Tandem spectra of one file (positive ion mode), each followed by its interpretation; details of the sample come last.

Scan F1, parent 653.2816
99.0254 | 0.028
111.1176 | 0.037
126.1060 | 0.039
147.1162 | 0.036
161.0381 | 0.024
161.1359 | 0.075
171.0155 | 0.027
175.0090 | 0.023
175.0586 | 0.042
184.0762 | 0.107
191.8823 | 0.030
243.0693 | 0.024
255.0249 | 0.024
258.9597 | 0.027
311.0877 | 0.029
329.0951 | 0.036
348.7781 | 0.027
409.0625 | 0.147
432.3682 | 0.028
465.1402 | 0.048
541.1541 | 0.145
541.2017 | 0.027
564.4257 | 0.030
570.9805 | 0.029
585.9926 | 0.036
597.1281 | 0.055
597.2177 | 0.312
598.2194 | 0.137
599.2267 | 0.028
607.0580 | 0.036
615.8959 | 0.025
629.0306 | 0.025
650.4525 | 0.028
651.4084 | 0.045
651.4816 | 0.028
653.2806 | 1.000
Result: Neutral losses: C4H8 to 597.2177. Low-mass fragments fit 147.1162 C11H15+. Retention 9.0 min.

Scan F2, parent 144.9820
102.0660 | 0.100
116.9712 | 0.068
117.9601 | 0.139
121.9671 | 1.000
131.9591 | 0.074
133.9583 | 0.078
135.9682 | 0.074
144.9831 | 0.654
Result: Reads as inorganic or metal-containing ion. Retention 9.0 min.

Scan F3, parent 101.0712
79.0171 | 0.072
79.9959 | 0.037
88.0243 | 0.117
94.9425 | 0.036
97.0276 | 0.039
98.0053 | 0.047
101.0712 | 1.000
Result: The ion is C4H9N2O+. This scan alone may not settle the call. Retention 9.2 min.

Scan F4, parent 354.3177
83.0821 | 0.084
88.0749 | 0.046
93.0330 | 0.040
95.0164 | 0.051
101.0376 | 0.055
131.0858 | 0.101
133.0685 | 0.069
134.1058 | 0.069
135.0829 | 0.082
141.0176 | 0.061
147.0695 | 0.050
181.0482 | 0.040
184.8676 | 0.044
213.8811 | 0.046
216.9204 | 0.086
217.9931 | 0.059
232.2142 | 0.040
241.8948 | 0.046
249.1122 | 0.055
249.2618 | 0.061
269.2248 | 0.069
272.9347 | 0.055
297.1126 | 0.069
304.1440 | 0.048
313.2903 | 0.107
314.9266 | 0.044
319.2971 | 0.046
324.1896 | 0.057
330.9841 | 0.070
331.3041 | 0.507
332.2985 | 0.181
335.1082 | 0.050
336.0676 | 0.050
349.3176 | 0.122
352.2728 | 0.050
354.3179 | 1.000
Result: Low-mass fragments fit 131.0858 C10H11+, 101.0376 C8H5+, 88.0749 C4H10NO+. Retention 9.2 min.

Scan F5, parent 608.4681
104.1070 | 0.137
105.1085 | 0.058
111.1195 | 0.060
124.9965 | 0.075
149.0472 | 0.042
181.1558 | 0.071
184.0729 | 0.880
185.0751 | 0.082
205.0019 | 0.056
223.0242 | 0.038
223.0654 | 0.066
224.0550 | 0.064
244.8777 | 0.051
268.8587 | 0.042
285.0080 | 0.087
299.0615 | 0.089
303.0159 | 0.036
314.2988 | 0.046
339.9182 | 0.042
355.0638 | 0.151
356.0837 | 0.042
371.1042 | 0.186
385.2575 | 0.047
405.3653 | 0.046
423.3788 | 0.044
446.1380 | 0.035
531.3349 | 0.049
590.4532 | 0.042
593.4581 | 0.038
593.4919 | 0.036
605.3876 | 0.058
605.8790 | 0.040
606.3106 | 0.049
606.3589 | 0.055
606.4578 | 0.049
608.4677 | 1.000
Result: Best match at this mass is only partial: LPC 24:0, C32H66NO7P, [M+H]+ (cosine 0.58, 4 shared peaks). Low-mass fragments fit 104.1070 C5H14NO+. Retention 9.2 min.

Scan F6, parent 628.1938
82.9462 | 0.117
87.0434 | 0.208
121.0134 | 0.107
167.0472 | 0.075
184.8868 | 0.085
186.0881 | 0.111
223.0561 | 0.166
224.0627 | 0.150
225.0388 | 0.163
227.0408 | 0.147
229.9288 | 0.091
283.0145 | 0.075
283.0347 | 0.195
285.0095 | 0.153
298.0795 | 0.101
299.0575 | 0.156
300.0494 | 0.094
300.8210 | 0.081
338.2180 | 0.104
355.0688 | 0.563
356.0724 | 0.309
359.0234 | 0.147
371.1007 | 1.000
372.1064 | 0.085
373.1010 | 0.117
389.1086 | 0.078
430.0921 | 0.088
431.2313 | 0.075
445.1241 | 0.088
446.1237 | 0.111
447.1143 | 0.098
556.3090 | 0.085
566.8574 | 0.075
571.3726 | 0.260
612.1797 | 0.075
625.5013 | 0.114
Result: Reads as siloxane background ion. This scan alone may not settle the call. Retention 9.2 min.

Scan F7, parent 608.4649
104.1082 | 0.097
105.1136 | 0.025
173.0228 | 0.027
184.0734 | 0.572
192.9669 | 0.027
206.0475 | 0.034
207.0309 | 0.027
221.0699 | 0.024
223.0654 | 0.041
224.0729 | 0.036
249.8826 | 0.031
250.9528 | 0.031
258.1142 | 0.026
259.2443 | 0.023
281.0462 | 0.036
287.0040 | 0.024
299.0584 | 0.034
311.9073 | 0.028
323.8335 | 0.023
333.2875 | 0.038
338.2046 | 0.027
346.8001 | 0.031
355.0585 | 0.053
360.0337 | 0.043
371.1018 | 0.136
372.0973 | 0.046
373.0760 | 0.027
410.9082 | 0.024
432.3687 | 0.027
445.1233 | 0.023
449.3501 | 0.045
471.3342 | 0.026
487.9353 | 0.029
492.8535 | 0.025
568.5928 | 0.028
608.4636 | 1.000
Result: Likely formula C32H66NO7P ([M+H]+, ion C32H67NO7P+). Class: Glycerophospholipids. Retention 9.2 min.
Peak formulas, by exact mass: 608.4636 precursor | 184.0734 C5H15NO4P+

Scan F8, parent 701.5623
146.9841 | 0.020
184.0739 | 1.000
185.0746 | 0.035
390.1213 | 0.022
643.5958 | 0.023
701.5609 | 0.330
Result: Likely formula C39H77N2O6P ([M+H]+, ion C39H78N2O6P+). This scan alone may not settle the call. Retention 9.3 min.
Peak formulas, by exact mass: 701.5609 precursor | 184.0739 C12H10NO+

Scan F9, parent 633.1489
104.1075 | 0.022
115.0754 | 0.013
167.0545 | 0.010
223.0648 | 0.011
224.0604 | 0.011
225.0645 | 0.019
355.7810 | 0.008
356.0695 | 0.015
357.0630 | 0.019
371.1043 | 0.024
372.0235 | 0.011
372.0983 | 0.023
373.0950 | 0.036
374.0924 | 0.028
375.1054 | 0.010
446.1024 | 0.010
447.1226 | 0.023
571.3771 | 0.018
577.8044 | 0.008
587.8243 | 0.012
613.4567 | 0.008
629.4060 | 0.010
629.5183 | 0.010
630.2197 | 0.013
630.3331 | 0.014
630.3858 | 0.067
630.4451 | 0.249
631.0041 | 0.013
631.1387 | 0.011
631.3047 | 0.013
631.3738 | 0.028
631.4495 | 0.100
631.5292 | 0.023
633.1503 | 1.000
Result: Low-mass fragments fit 115.0754 C6H11O2+, 104.1075 C5H14NO+. Retention 9.3 min.

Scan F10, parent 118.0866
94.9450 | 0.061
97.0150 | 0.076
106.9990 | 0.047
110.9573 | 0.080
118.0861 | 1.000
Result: Tentative composition C5H12NO2+. Retention 9.3 min.

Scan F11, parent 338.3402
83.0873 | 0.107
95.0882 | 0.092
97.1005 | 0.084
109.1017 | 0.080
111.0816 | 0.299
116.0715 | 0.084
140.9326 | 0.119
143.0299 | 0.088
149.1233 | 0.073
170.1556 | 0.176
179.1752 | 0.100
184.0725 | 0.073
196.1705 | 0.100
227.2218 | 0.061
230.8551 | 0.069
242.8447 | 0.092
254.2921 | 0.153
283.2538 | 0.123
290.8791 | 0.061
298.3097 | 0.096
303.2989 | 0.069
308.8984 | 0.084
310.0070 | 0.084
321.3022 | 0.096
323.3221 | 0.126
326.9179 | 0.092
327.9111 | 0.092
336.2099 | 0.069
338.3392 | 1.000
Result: Tentative composition C22H44NO+. Retention 9.3 min.

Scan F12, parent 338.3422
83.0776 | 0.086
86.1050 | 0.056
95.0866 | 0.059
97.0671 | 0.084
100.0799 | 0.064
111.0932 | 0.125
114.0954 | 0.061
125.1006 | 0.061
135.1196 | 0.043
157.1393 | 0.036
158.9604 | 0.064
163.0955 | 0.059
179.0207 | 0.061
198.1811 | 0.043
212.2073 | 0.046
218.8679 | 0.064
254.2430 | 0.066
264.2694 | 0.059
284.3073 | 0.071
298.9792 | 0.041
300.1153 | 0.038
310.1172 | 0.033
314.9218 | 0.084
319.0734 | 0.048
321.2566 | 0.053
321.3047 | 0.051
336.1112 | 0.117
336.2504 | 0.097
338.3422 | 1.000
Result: The ion is C22H44NO+. This scan alone may not settle the call. Retention 9.4 min.

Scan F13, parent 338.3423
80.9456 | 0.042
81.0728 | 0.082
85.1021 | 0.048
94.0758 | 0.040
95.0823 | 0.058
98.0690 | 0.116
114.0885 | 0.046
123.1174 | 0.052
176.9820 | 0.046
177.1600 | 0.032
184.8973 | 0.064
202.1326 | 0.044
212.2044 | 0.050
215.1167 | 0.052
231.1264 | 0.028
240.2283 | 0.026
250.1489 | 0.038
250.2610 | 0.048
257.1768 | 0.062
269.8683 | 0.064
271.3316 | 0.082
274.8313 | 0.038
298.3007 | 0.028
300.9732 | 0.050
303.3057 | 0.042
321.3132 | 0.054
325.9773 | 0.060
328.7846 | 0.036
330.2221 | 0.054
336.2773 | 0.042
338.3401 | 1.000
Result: Tentative composition C22H44NO+. This scan alone may not settle the call. Retention 9.4 min.

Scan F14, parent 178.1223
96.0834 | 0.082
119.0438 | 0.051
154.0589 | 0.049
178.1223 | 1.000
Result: Tentative composition C11H16NO+. Retention 9.5 min.

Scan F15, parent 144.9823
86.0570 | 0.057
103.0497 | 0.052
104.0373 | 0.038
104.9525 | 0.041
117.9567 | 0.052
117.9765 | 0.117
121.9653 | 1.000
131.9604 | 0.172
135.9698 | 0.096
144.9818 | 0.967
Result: Reads as inorganic or metal-containing ion. Retention 9.6 min.

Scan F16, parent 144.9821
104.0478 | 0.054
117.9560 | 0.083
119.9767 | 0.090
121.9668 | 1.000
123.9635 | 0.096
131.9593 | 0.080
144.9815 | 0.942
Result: Reads as inorganic or metal-containing ion. Retention 9.6 min.

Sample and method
Species: Mus musculus
MS platform: Bruker impact HD (Q-TOF)
Sample metadata: time: embryonic day 15.5
Study: Maternal and fetal metabolites during MIA (mosue) E15.5
Accession: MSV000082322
